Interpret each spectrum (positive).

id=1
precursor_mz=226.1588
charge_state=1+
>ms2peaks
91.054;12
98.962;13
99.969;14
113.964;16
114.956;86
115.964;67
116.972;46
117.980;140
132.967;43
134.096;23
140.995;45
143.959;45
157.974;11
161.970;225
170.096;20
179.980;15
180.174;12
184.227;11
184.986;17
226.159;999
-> Reads as inorganic or metal-containing ion. Confidence 0.80. Eluted at 5.5 min.

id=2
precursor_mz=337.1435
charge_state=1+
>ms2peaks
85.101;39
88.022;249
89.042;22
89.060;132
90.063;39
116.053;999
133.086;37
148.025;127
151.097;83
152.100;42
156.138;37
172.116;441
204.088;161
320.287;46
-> Tentative composition C14H29N2OS3+. Confidence 0.50. Eluted at 5.5 min.
Peaks:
  88.022 = C3H6NS+
  116.053 = C5H10NS+
  148.025 = C5H10NS2+ (loss of C9H19NOS)
  172.116 = C9H18NS+ (loss of C5H11NOS2)
  204.088 = C9H18NS2+ (loss of C5H11NOS)

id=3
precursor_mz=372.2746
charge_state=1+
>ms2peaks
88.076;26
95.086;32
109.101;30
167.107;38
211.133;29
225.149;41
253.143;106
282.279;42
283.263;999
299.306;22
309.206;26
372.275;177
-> Tentative composition C20H38NO5+. Confidence 0.66. Eluted at 5.4 min.
Peaks:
  225.149 = C13H21O3+ (loss of C7H17NO2)
  282.279 = C18H36NO+ (loss of C2H2O4)
  283.263 = C18H35O2+ (loss of C2H3NO3)
  372.275 = C20H38NO5+ precursor

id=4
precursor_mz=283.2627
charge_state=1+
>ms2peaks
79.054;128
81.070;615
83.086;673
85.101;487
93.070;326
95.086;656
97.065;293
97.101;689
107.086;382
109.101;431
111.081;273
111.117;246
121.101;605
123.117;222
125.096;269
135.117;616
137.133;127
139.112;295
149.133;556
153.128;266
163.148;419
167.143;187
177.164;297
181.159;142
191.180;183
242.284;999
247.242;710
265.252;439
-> Composition C18H35O2+; not identified further. Confidence 1.00. Eluted at 5.4 min.
Peaks:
  79.054 = C6H7+
  81.070 = C6H9+
  83.086 = C6H11+
  85.101 = C6H13+ (loss of C12H22O2)
  93.070 = C7H9+ (loss of C11H26O2)
  95.086 = C7H11+ (loss of C11H24O2)
  97.065 = C6H9O+ (loss of C12H26O)
  97.101 = C7H13+ (loss of C11H22O2)
  107.086 = C8H11+ (loss of C10H24O2)
  109.101 = C8H13+ (loss of C10H22O2)
  111.081 = C7H11O+ (loss of C11H24O)
  111.117 = C8H15+ (loss of C10H20O2)
  121.101 = C9H13+ (loss of C9H22O2)
  123.117 = C9H15+ (loss of C9H20O2)
  125.096 = C8H13O+ (loss of C10H22O)
  135.117 = C10H15+ (loss of C8H20O2)
  137.133 = C10H17+ (loss of C8H18O2)
  139.112 = C9H15O+ (loss of C9H20O)
  149.133 = C11H17+ (loss of C7H18O2)
  153.128 = C10H17O+ (loss of C8H18O)
  167.143 = C11H19O+ (loss of C7H16O)
  181.159 = C12H21O+ (loss of C6H14O)
  247.242 = C18H31+ (loss of 2 H2O)
  265.252 = C18H33O+ (loss of H2O)

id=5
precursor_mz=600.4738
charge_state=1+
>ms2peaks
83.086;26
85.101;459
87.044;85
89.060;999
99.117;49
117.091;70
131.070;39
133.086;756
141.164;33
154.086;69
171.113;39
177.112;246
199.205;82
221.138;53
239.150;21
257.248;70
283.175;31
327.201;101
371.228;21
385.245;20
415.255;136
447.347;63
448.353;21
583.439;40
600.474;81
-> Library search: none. No confident formula. By mass alone: 154.086 C8H12NO2+, 133.086 C6H13O3+, 117.091 C6H13O2+, 89.060 C4H9O2+, 87.044 C4H7O2+, 85.101 C6H13+. Often a marker: 133.086 (polyethylene glycol unit), 89.060 (polyethylene glycol unit); isomers are possible. Eluted at 5.4 min.

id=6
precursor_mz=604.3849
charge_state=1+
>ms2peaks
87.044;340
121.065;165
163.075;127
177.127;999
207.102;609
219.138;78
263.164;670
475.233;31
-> [M+NH4]+ of C34H50O8, probably Cc1cc(CCC(=O)OCCOCCOCCOC(=O)CCc2cc(C)c(O)c(C(C)(C)C)c2)cc(C(C)(C)C)c1O. Confidence 0.85. Eluted at 5.4 min.
Peaks:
  87.044 = C4H7O2+
  121.065 = C8H9O+
  163.075 = C10H11O2+
  177.127 = C12H17O+ from *Cc1cc(C)c(O)c(C(C)(C)C)c1
  207.102 = C12H15O3+
  219.138 = C14H19O2+ from *C(=O)CCc1cc(C)c(O)c(C(C)(C)C)c1
  263.164 = C16H23O3+ from *CCOC(=O)CCc1cc(C)c(O)c(C(C)(C)C)c1
Chance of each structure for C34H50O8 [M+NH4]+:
  Cc1cc(CCC(=O)OCCOCCOCCOC(=O)CCc2cc(C)c(O)c(C(C)(C)C)c2)cc(C(C)(C)C)c1O: 0.85
  none of these: 0.15

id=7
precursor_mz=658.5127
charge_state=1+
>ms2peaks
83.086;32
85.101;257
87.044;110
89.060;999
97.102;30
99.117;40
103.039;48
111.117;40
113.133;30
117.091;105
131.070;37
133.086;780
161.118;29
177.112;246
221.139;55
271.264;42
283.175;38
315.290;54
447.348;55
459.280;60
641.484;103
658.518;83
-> Tentatively C13-Alcohol-10-ethoxylate, CCCCCCCCCCCCCOCCOCCOCCOCCOCCOCCOCCOCCOCCOCCO or a related isomer (C33H68O11, [M+NH4]+). Confidence 0.52. Eluted at 5.5 min.
Peaks:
  85.101 = C6H13+
  87.044 = C4H7O2+
  89.060 = C4H9O2+
  103.039 = C4H7O3+
  111.117 = C8H15+
  117.091 = C6H13O2+
  133.086 = C6H13O3+
  177.112 = C8H17O4+
  221.139 = C10H21O5+
  271.264 = C17H35O2+
  315.290 = C19H39O3+
  459.280 = C20H43O11+ (loss of C13H29N)
  641.484 = C33H69O11+ (loss of NH3)
  658.518 = C33H72NO11+ precursor
Chance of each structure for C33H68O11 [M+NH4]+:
  C13-Alcohol-10-ethoxylate, CCCCCCCCCCCCCOCCOCCOCCOCCOCCOCCOCCOCCOCCOCCO: 0.41
  CC(C)CCCCCCCCCCOCCOCCOCCOCCOCCOCCOCCOCCOCCOCCO: 0.05
  none of these: 0.54

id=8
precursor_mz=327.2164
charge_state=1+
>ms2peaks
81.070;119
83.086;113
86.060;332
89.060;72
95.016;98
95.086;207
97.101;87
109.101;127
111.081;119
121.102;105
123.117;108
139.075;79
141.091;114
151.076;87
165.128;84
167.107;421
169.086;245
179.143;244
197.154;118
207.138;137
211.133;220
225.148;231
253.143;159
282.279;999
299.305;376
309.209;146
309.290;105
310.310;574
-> Tentative composition C18H31O5+. Confidence 0.77. Eluted at 5.4 min.
Peaks:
  81.070 = C6H9+
  83.086 = C6H11+
  95.086 = C7H11+
  97.101 = C7H13+
  109.101 = C8H13+
  111.081 = C7H11O+
  121.102 = C9H13+
  123.117 = C9H15+
  139.075 = C8H11O2+ (loss of C10H20O3)
  141.091 = C8H13O2+ (loss of C10H18O3)
  151.076 = C9H11O2+ (loss of C9H20O3)
  165.128 = C11H17O+ (loss of C7H14O4)
  167.107 = C10H15O2+ (loss of C8H16O3)
  169.086 = C9H13O3+ (loss of C9H18O2)
  179.143 = C12H19O+ (loss of C6H12O4)
  197.154 = C12H21O2+ (loss of C6H10O3)
  207.138 = C13H19O2+ (loss of C5H12O3)
  211.133 = C12H19O3+ (loss of C6H12O2)
  225.148 = C13H21O3+ (loss of C5H10O2)
  253.143 = C14H21O4+ (loss of C4H10O)

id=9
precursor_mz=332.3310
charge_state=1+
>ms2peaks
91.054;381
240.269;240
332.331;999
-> [M]+ of C23H42N: Benzyl-dimethyl-tetradecylammonium, CCCCCCCCCCCCCC[N+](C)(C)Cc1ccccc1, or an isomer much like it. Confidence 0.97. Eluted at 5.4 min.
Peaks:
  91.054 = C7H7+
  240.269 = C16H34N+ (loss of C7H8)
  332.331 = C23H42N+ precursor
Chance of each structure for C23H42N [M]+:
  Benzyl-dimethyl-tetradecylammonium, CCCCCCCCCCCCCC[N+](C)(C)Cc1ccccc1: 0.97
  none of these: 0.03

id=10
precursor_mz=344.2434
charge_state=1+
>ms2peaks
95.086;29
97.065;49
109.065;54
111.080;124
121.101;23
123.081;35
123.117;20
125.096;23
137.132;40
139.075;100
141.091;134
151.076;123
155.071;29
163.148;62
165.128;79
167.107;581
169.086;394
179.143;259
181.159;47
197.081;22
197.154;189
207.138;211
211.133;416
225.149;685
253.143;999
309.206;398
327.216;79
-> C18H34NO5+; most likely C18H30O5 as [M+NH4]+. No structure assigned. Confidence 0.99. Eluted at 5.4 min.
Peaks:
  97.065 = C6H9O+
  109.065 = C7H9O+
  111.080 = C7H11O+
  137.132 = C10H17+
  139.075 = C8H11O2+
  141.091 = C8H13O2+
  151.076 = C9H11O2+ (loss of C9H23NO3)
  163.148 = C12H19+ (loss of C6H15NO5)
  165.128 = C11H17O+ (loss of C7H17NO4)
  167.107 = C10H15O2+ (loss of C8H19NO3)
  169.086 = C9H13O3+ (loss of C9H21NO2)
  179.143 = C12H19O+ (loss of C6H15NO4)
  181.159 = C12H21O+ (loss of C6H13NO4)
  197.154 = C12H21O2+ (loss of C6H13NO3)
  211.133 = C12H19O3+ (loss of C6H15NO2)
  225.149 = C13H21O3+ (loss of C5H13NO2)
  309.206 = C18H29O4+ (loss of H2O + NH3)
  327.216 = C18H31O5+ (loss of NH3)

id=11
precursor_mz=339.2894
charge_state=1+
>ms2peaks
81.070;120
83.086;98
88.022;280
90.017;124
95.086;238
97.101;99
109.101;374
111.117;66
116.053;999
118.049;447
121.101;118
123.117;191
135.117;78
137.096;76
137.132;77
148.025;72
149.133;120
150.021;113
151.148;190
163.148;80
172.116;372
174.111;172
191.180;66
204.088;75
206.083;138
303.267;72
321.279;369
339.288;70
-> Tentative composition C21H39O3+. Some main peaks are unassigned, so the spectrum may be mixed. Eluted at 5.5 min.

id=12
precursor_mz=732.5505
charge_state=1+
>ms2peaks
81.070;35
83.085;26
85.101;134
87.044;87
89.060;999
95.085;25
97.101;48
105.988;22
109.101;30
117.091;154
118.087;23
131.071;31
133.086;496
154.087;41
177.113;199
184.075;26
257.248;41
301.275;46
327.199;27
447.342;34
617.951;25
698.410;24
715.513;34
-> Tentatively CCCCCCCCCCCCOCCOCCOCCOCCOCCOCCOCCOCCOCCOCCOCCOCCO or a related isomer (C36H74O13, [M+NH4]+). Confidence 0.53. Eluted at 5.5 min.
Peaks:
  85.101 = C6H13+
  87.044 = C4H7O2+
  89.060 = C4H9O2+
  97.101 = C7H13+
  117.091 = C6H13O2+
  133.086 = C6H13O3+
  154.087 = C8H12NO2+
  177.113 = C8H17O4+
  257.248 = C16H33O2+
  301.275 = C18H37O3+
Chance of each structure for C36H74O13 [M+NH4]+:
  CCCCCCCCCCCCOCCOCCOCCOCCOCCOCCOCCOCCOCCOCCOCCOCCO: 0.53
  none of these: 0.47

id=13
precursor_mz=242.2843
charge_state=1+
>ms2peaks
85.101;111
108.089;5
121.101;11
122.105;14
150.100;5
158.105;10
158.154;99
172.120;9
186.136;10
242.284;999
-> Composition C16H36N+; not identified further. Eluted at 5.4 min.

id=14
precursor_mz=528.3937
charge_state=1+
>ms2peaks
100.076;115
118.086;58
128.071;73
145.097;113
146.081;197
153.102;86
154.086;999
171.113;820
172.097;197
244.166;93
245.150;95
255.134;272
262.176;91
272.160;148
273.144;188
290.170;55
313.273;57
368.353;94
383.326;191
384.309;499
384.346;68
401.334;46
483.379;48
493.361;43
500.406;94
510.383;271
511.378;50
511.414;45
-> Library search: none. No confident formula. Losses from the precursor: H2O to 510.383. By mass alone: 172.097 C8H14NO3+, 171.113 C8H15N2O2+, 154.086 C8H12NO2+, 153.102 C8H13N2O+, 146.081 C6H12NO3+, 145.097 C6H13N2O2+, 128.071 C6H10NO2+, 118.086 C5H12NO2+, 100.076 C5H10NO+. Eluted at 5.4 min.

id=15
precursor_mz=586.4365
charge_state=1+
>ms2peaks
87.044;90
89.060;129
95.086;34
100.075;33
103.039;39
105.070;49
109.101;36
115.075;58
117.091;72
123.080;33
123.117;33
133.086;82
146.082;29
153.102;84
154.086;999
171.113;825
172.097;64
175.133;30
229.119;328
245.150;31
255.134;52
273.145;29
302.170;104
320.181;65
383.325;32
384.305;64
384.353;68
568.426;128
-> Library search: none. No confident formula. Losses from the precursor: H2O to 568.426. By mass alone: 172.097 C8H14NO3+, 171.113 C8H15N2O2+, 154.086 C8H12NO2+, 117.091 C6H13O2+, 115.075 C6H11O2+, 89.060 C4H9O2+, 87.044 C4H7O2+. Eluted at 5.4 min.

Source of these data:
Species: Amycolatopsis
Acquired on: Q-Exactive
Preparation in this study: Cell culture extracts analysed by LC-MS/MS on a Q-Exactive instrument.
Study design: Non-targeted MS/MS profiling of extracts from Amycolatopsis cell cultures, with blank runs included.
Material: cell culture extract
Method: Q-Exactive LC-MS/MS
Title: Amycolatopsis Extracts
Keywords: Amycolatopsis, LC-MS/MS, extracts
Accession: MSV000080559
